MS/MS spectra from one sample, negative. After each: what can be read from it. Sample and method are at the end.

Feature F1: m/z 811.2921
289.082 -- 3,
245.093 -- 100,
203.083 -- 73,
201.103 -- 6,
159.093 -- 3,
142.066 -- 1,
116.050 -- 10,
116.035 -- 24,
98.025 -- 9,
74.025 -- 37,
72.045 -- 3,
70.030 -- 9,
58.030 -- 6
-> Small ions: 116.050 C8H6N-, 116.035 C4H6NO3-, 98.025 C4H4NO2-, 74.025 C2H4NO2-, 70.030 C3H4NO-, 58.030 C2H4NO-. Energy setting: 27.5.

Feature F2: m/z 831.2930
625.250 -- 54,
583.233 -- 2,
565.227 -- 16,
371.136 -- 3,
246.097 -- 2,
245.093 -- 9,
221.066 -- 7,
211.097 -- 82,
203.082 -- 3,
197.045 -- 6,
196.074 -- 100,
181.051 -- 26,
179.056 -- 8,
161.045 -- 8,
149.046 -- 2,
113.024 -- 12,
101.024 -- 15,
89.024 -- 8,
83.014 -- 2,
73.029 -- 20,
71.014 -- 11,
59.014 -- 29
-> Ion formula probably C37H51O21-. Energy setting: 27.5.
Peak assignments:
m/z 625.250 C30H41O14-
m/z 221.066 C8H13O7-
m/z 211.097 C11H15O4-
m/z 197.045 C9H9O5-
m/z 196.074 C10H12O4-•
m/z 181.051 C9H9O4-
m/z 179.056 C6H11O6-
m/z 161.045 C6H9O5-
m/z 113.024 C5H5O3-
m/z 101.024 C4H5O3-
m/z 89.024 C3H5O3-
m/z 73.029 C3H5O2-
m/z 71.014 C3H3O2-
m/z 59.014 C2H3O2-

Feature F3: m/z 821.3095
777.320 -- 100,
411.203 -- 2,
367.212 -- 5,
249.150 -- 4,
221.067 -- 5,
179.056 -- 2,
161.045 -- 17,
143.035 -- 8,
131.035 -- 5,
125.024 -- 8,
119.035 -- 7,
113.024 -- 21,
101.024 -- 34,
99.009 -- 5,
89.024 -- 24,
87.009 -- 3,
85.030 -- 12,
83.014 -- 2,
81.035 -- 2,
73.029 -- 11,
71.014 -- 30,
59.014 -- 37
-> Likely formula C36H54O21 ([M-H]-, ion C36H53O21-). Energy setting: 27.5.
Peak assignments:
m/z 777.320 C35H53O19- (CO2 lost)
m/z 367.212 C20H31O6-
m/z 221.067 C8H13O7-
m/z 161.045 C6H9O5-
m/z 143.035 C6H7O4-
m/z 131.035 C5H7O4-
m/z 125.024 C6H5O3-
m/z 119.035 C4H7O4-
m/z 113.024 C5H5O3-
m/z 101.024 C4H5O3-
m/z 99.009 C4H3O3-
m/z 89.024 C3H5O3-
m/z 85.030 C4H5O2-
m/z 73.029 C3H5O2-
m/z 71.014 C3H3O2-
m/z 59.014 C2H3O2-

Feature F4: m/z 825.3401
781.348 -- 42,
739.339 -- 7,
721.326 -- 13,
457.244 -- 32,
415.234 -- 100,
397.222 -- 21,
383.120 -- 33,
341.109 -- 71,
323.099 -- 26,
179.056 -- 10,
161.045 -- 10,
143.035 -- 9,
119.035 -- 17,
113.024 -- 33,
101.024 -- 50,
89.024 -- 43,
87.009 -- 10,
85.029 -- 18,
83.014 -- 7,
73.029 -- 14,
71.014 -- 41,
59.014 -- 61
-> Small ions: 113.024 C5H5O3-, 101.024 C4H5O3-, 89.024 C3H5O3-, 87.009 C3H3O3-, 85.029 C4H5O2-, 83.014 C4H3O2-, 73.029 C3H5O2-, 71.014 C3H3O2-, 59.014 C2H3O2-. Energy setting: 27.5.

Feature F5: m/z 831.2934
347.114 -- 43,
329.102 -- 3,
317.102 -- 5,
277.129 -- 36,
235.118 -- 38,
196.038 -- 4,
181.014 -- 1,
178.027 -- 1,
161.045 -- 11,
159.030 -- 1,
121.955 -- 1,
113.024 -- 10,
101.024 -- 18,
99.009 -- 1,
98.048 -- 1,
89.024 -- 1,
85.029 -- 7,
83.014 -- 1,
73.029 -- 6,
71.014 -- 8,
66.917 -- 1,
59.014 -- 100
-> Ion formula probably C37H51O21-. Energy setting: 27.5.
Peak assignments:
m/z 347.114 C18H19O7-
m/z 277.129 C12H21O7-
m/z 235.118 C10H19O6-
m/z 161.045 C6H9O5-
m/z 113.024 C5H5O3-
m/z 101.024 C4H5O3-
m/z 85.029 C4H5O2-
m/z 73.029 C3H5O2-
m/z 71.014 C3H3O2-
m/z 59.014 C2H3O2-

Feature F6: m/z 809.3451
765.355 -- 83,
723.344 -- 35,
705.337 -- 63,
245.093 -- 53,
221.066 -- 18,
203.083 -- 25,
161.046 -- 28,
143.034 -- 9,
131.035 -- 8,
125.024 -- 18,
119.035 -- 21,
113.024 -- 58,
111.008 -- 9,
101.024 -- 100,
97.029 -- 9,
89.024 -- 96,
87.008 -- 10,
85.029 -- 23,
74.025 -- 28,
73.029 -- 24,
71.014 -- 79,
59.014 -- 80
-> Likely formula C36H58O20 ([M-H]-, ion C36H57O20-). Class: Prenol lipids. Energy setting: 27.5.
Peak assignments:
m/z 765.355 C35H57O18- (CO2 lost)
m/z 723.344 C33H55O17- (C3H2O3 lost)
m/z 705.337 C33H53O16-
m/z 161.046 C6H9O5-
m/z 143.034 C6H7O4-
m/z 131.035 C5H7O4-
m/z 125.024 C6H5O3-
m/z 119.035 C4H7O4-
m/z 113.024 C5H5O3-
m/z 111.008 C5H3O3-
m/z 101.024 C4H5O3-
m/z 97.029 C5H5O2-
m/z 89.024 C3H5O3-
m/z 87.008 C3H3O3-
m/z 85.029 C4H5O2-
m/z 73.029 C3H5O2-
m/z 71.014 C3H3O2-
m/z 59.014 C2H3O2-

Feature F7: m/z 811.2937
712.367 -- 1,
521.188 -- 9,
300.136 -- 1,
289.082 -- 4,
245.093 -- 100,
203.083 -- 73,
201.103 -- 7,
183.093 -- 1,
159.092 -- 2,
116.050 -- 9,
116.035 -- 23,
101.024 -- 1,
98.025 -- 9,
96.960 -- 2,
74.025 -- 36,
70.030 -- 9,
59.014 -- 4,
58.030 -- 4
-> Small ions: 116.050 C8H6N-, 116.035 C4H6NO3-, 98.025 C4H4NO2-, 74.025 C2H4NO2-, 70.030 C3H4NO-. Energy setting: 27.5.

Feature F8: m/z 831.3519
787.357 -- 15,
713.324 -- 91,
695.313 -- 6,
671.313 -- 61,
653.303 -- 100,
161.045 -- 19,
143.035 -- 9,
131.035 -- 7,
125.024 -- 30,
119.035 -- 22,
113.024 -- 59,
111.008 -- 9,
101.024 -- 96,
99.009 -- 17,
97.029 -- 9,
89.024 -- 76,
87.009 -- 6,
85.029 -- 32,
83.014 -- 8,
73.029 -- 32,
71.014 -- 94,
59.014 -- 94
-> Small ions: 131.035 C5H7O4-, 113.024 C5H5O3-, 111.008 C5H3O3-, 101.024 C4H5O3-, 99.009 C4H3O3-, 97.029 C5H5O2-, 89.024 C3H5O3-, 87.009 C3H3O3-, 85.029 C4H5O2-, 83.014 C4H3O2-, 73.029 C3H5O2-, 71.014 C3H3O2-, 59.014 C2H3O2-. Energy setting: 27.5.

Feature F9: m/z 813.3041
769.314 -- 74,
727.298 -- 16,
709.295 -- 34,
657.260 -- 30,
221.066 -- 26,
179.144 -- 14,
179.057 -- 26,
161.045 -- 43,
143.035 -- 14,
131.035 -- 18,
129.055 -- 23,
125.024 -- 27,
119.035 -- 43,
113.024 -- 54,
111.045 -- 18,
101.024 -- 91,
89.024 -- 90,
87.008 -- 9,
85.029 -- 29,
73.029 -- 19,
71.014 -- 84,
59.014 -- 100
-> Ion formula probably C34H53O22-. Energy setting: 27.5.
Peak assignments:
m/z 769.314 C33H53O20- (CO2 lost)
m/z 709.295 C31H49O18-
m/z 657.260 C27H45O18-
m/z 221.066 C8H13O7-
m/z 179.144 C12H19O-
m/z 179.057 C6H11O6-
m/z 161.045 C6H9O5-
m/z 143.035 C6H7O4-
m/z 131.035 C5H7O4-
m/z 129.055 C6H9O3-
m/z 125.024 C6H5O3-
m/z 119.035 C4H7O4-
m/z 113.024 C5H5O3-
m/z 111.045 C6H7O2-
m/z 101.024 C4H5O3-
m/z 89.024 C3H5O3-
m/z 87.008 C3H3O3-
m/z 85.029 C4H5O2-
m/z 73.029 C3H5O2-
m/z 71.014 C3H3O2-
m/z 59.014 C2H3O2-

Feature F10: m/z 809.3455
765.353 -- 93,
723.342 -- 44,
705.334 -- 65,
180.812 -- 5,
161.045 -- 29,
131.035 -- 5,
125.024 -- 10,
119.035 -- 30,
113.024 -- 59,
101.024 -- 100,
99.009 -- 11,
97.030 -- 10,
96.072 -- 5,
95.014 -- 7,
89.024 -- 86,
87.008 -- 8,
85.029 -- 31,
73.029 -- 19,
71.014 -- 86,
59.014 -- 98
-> Likely formula C36H58O20 ([M-H]-, ion C36H57O20-). Class: Prenol lipids. Energy setting: 27.5.
Peak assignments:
m/z 705.334 C33H53O16-
m/z 161.045 C6H9O5-
m/z 131.035 C5H7O4-
m/z 125.024 C6H5O3-
m/z 119.035 C4H7O4-
m/z 113.024 C5H5O3-
m/z 101.024 C4H5O3-
m/z 99.009 C4H3O3-
m/z 97.030 C5H5O2-
m/z 95.014 C5H3O2-
m/z 89.024 C3H5O3-
m/z 87.008 C3H3O3-
m/z 85.029 C4H5O2-
m/z 73.029 C3H5O2-
m/z 71.014 C3H3O2-
m/z 59.014 C2H3O2-

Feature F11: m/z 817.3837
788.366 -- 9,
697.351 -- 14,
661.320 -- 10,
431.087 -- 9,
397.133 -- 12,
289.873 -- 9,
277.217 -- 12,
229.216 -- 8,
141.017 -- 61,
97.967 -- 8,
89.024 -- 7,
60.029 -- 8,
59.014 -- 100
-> Small ions: 89.024 C3H5O3-, 59.014 C2H3O2-. Energy setting: 27.5.

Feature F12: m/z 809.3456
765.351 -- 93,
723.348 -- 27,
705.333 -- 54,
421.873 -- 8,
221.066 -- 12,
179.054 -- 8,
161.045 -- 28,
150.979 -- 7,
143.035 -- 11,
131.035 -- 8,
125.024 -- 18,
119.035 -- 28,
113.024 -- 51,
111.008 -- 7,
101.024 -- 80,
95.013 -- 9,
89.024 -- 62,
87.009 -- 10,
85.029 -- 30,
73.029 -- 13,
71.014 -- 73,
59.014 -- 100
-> Likely formula C36H58O20 ([M-H]-, ion C36H57O20-). Class: Prenol lipids. Energy setting: 27.5.
Peak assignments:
m/z 723.348 C33H55O17- (C3H2O3 lost)
m/z 705.333 C33H53O16-
m/z 143.035 C6H7O4-
m/z 131.035 C5H7O4-
m/z 125.024 C6H5O3-
m/z 119.035 C4H7O4-
m/z 113.024 C5H5O3-
m/z 101.024 C4H5O3-
m/z 95.013 C5H3O2-
m/z 89.024 C3H5O3-
m/z 87.009 C3H3O3-
m/z 85.029 C4H5O2-
m/z 73.029 C3H5O2-
m/z 71.014 C3H3O2-
m/z 59.014 C2H3O2-

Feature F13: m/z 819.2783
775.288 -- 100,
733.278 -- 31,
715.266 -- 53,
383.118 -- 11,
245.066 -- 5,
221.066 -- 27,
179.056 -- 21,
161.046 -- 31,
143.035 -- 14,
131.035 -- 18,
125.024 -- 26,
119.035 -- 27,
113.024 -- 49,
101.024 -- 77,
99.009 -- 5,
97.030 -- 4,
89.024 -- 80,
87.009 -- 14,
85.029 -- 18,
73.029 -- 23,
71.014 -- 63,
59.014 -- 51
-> Likely formula C32H52O24 ([M-H]-, ion C32H51O24-). Energy setting: 27.5.
Peak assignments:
m/z 775.288 C31H51O22- (CO2 lost)
m/z 733.278 C29H49O21- (C3H2O3 lost)
m/z 715.266 C29H47O20-
m/z 221.066 C8H13O7-
m/z 179.056 C6H11O6-
m/z 161.046 C6H9O5-
m/z 143.035 C6H7O4-
m/z 131.035 C5H7O4-
m/z 125.024 C6H5O3-
m/z 119.035 C4H7O4-
m/z 113.024 C5H5O3-
m/z 101.024 C4H5O3-
m/z 99.009 C4H3O3-
m/z 89.024 C3H5O3-
m/z 87.009 C3H3O3-
m/z 85.029 C4H5O2-
m/z 73.029 C3H5O2-
m/z 71.014 C3H3O2-
m/z 59.014 C2H3O2-

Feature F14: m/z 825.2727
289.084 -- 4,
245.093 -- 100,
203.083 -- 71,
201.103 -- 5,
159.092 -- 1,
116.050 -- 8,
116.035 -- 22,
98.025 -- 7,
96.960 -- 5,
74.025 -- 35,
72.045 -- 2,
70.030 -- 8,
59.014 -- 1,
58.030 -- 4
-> Small ions: 116.035 C4H6NO3-, 98.025 C4H4NO2-, 74.025 C2H4NO2-, 70.030 C3H4NO-. Energy setting: 27.5.

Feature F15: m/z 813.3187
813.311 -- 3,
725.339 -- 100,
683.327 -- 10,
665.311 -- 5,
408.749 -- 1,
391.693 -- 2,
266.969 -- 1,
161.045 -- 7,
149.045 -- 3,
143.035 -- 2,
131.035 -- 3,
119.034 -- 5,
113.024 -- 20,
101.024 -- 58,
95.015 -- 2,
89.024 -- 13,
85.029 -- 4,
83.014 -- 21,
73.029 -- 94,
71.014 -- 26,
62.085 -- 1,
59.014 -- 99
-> Ion formula probably C38H53O19-. Energy setting: 27.5.
Peak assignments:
m/z 813.311 C38H53O19- (precursor)
m/z 725.339 C36H53O15- (C2O4 lost)
m/z 161.045 C6H9O5-
m/z 119.034 C4H7O4-
m/z 113.024 C5H5O3-
m/z 101.024 C4H5O3-
m/z 89.024 C3H5O3-
m/z 83.014 C4H3O2-
m/z 73.029 C3H5O2-
m/z 71.014 C3H3O2-
m/z 59.014 C2H3O2-

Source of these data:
Organism listed for the study: Selaginella moellendorffii
Instrument: Q Exactive
Data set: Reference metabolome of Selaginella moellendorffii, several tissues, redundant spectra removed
